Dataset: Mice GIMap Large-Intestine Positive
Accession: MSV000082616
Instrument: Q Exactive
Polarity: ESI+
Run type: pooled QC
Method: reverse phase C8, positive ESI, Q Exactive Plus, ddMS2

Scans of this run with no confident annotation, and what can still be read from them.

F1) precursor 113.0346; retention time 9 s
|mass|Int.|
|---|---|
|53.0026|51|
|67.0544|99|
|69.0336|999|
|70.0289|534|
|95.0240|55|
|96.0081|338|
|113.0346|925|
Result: Composition C4H5N2O2+; not identified further.

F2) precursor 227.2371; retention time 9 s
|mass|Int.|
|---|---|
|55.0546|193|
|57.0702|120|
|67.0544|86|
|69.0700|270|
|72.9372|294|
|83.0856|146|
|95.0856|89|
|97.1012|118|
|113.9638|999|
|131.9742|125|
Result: Likely formula C15H30O ([M+H]+, ion C15H31O+). Much of the strong signal is not assigned to this ion.

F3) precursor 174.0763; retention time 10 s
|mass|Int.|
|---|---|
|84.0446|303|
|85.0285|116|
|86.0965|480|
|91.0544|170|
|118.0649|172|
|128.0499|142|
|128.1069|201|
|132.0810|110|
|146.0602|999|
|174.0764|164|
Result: Composition C7H12NO4+; not identified further.

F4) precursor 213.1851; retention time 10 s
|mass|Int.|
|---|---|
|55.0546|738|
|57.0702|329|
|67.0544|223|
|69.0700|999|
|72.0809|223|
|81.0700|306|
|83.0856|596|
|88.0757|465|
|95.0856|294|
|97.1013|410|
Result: By mass alone: 97.1013 C7H13+, 95.0856 C7H11+, 83.0856 C6H11+, 81.0700 C6H9+, 69.0700 C5H9+, 67.0544 C5H7+, 57.0702 C4H9+, 55.0546 C4H7+.

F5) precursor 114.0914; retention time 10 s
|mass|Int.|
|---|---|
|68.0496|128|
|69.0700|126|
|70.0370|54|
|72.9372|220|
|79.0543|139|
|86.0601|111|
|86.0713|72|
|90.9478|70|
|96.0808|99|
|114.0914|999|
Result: [M+H]+ of C6H11NO; best candidate, uncertain: Caprolactam, OC1=NCCCCC1.
Candidates, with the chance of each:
- Caprolactam, OC1=NCCCCC1 as [M+H]+: 68%
- Aminocaproic acid, NCCCCCC(=O)O as [M+H-H2O]+: 4%
- something else: 28%
Peak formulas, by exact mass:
- 114.0914 = precursor
- 96.0808 = C6H10N+ (loss of H2O)
- 86.0601 = C4H8NO+ (loss of C2H4)
- 79.0543 = C6H7+ (loss of H2O + NH3)
- 69.0700 = C5H9+ (loss of CH3NO)
- 68.0496 = C4H6N+ (loss of C2H6O)

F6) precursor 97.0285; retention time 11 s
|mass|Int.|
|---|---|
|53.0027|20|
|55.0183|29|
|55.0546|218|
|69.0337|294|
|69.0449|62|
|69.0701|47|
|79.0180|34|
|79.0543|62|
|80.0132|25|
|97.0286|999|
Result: Likely formula C5H4O2 ([M+H]+, ion C5H5O2+).

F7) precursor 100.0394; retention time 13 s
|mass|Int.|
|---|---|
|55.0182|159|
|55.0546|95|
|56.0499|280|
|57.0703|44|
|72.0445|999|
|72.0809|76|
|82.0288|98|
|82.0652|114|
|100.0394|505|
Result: [M+H]+ of C4H5NO2; best candidate, uncertain: Succinimide, O=C1CCC(=O)N1.
Candidates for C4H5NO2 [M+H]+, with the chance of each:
- Succinimide, O=C1CCC(=O)N1: 56%
- 5-iminooxolan-2-one, N=C1CCC(=O)O1: 12%
- something else: 32%
Peak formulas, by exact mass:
- 100.0394 = precursor
- 82.0288 = C4H4NO+ (loss of H2O)
- 72.0445 = C3H6NO+ (loss of CO)
- 56.0499 = C3H6N+ (loss of CO2)
- 55.0182 = C3H3O+ (loss of CH3NO)

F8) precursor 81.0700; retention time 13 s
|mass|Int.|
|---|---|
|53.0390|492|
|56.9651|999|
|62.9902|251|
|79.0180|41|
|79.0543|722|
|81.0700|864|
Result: Composition C6H9+; not identified further.

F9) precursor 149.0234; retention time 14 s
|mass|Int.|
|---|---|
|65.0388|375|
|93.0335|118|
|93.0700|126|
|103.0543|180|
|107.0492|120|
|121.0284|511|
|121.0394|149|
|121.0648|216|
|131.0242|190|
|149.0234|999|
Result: Composition C8H5O3+; not identified further.

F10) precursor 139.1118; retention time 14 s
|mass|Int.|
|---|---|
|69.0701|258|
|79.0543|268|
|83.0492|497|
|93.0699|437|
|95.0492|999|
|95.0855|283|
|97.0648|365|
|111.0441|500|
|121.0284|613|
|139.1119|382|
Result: Neutral losses: C3H6 to 97.0648, C2H6O to 93.0699, C4H8 to 83.0492. By mass alone: 97.0648 C6H9O+, 95.0855 C7H11+, 95.0492 C6H7O+, 93.0699 C7H9+, 83.0492 C5H7O+, 79.0543 C6H7+, 69.0701 C5H9+.

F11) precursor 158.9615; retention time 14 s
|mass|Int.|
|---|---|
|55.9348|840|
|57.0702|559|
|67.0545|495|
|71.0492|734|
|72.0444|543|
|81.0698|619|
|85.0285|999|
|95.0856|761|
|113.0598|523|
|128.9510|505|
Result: Probably not a sample metabolite as such: iron adduct ion, FeC3H5NO3+. A better scan would help confirm this.

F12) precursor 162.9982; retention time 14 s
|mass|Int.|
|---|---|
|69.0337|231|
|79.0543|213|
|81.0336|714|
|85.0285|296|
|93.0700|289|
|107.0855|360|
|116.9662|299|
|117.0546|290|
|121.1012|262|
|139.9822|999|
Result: Likely inorganic or metal-containing ion. A better scan would help confirm this.

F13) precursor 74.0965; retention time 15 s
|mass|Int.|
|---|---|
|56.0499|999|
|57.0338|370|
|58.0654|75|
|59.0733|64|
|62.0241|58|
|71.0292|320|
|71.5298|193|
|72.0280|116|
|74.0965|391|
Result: Best ion formula, uncertain: C4H12N+. Much of the strong signal is not assigned to this ion.

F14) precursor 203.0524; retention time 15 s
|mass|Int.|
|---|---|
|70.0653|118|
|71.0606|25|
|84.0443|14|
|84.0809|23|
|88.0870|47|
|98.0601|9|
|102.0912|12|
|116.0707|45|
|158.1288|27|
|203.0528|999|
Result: By mass alone: 98.0601 C5H8NO+, 84.0443 C4H6NO+, 71.0606 C3H7N2+.

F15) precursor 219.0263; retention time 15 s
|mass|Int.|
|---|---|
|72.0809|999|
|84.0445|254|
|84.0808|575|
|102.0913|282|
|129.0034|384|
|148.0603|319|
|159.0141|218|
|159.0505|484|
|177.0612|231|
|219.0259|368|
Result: By mass alone: 84.0445 C4H6NO+.

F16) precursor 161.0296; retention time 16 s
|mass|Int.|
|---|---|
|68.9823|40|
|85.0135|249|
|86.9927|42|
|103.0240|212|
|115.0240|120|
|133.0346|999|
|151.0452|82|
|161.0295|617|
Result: Probably not a sample metabolite as such: magnesium adduct ion, MgC4H9O5+.

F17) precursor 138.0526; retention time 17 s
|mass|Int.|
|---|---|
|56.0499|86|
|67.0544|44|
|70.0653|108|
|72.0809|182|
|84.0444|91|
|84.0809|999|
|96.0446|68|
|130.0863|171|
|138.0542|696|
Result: By mass alone: 96.0446 C5H6NO+, 84.0444 C4H6NO+, 70.0653 C4H8N+, 56.0499 C3H6N+.

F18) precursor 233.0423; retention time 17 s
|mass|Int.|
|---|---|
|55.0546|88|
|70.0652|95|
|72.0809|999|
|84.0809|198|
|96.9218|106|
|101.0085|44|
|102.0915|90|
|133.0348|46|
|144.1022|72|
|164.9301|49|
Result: By mass alone: 84.0809 C5H10N+, 72.0809 C4H10N+, 70.0652 C4H8N+, 55.0546 C4H7+.

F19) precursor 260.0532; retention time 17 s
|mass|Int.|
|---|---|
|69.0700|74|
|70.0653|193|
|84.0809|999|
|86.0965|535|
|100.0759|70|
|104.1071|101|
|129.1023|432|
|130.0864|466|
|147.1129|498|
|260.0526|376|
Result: Best ion formula, uncertain: C6H15NO8P+. This spectrum alone may not be enough to confirm it.
Candidates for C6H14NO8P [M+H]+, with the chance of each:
- glycero-3-phosphoserine, NC(COP(=O)(O)OCC(O)CO)C(=O)O: 46%
- something else: 54%
Peak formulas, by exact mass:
- 260.0526 = precursor
- 130.0864 = C6H12NO2+
- 104.1071 = C5H14NO+
- 100.0759 = C5H10NO+
- 86.0965 = C5H12N+
- 84.0809 = C5H10N+
- 70.0653 = C4H8N+
- 69.0700 = C5H9+

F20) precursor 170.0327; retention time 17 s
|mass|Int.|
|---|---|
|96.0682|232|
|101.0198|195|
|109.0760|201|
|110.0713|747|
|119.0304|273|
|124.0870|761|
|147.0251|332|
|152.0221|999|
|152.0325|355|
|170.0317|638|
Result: Composition C4H9KN3O2+; not identified further. This ion alone may not settle the call.

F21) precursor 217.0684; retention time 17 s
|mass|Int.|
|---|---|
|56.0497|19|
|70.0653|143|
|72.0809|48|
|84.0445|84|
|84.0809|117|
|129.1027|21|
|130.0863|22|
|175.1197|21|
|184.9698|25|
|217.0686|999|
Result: By mass alone: 84.0445 C4H6NO+, 70.0653 C4H8N+, 56.0497 C3H6N+.

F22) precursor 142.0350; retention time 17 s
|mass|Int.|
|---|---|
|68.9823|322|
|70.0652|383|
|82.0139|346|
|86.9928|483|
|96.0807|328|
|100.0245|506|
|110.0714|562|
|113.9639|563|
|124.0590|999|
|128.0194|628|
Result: Neutral losses: C2H2O to 100.0245, C2H4O2 to 82.0139.

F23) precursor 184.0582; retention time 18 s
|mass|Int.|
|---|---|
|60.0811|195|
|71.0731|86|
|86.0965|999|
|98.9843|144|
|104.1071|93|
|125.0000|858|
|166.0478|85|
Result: Best ion formula, uncertain: C6H11NNaO4+. Much of the strong signal is not assigned to this ion.

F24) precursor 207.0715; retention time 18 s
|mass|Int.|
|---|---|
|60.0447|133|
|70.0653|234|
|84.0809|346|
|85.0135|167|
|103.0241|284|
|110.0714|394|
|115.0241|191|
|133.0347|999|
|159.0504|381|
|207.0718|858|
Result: Not annotated.

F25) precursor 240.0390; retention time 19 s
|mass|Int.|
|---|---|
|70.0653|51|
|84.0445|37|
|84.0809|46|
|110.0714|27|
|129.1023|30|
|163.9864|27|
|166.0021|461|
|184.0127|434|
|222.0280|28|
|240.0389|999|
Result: By mass alone: 84.0445 C4H6NO+.

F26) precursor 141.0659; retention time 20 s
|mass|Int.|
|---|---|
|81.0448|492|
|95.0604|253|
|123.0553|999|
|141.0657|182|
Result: [M+H]+ of C6H8N2O2; best candidate, uncertain: imidazole propionate, O=C(O)CCc1c[nH]cn1.
Candidates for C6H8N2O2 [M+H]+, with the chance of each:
- imidazole propionate, O=C(O)CCc1c[nH]cn1: 53%
- 2-(1,2-dihydropyrazin-2-yl)acetic acid, O=C(O)CC1C=NC=CN1: 5%
- something else: 42%
Peak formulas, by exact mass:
- 141.0657 = precursor
- 123.0553 = C6H7N2O+ (loss of H2O)
- 95.0604 = C5H7N2+ (loss of CH2O2)
- 81.0448 = C4H5N2+ (loss of C2H4O2)

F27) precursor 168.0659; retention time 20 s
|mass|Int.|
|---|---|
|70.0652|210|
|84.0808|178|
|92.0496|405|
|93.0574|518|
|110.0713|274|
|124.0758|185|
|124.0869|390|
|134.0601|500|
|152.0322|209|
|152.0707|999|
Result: Best ion formula, uncertain: C8H10NO3+.

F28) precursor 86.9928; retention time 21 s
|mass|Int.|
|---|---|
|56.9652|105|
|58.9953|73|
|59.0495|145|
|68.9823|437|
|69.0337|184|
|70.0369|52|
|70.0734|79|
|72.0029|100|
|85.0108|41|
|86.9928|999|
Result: Neutral losses: H2O to 68.9823.

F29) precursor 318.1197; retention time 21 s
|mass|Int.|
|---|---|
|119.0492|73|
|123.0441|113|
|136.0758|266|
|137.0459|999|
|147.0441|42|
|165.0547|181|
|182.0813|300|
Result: Candidate ion formulas, none certain: C14H16N5O4+ (score 0.88, explains 100%). Top candidate: [M+H]+ of C14H15N5O4. Assuming C14H16N5O4+: fragments: 182.0813 C9H12NO3+, 165.0547 C9H9O3+, 147.0441 C9H7O2+, 137.0459 C5H5N4O+, 136.0758 C8H10NO+, 123.0441 C7H7O2+, 119.0492 C8H7O+.

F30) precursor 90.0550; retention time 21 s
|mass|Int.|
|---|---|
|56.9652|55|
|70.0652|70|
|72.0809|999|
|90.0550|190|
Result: Composition C3H8NO2+; not identified further. Much of the strong signal is not assigned to this ion.
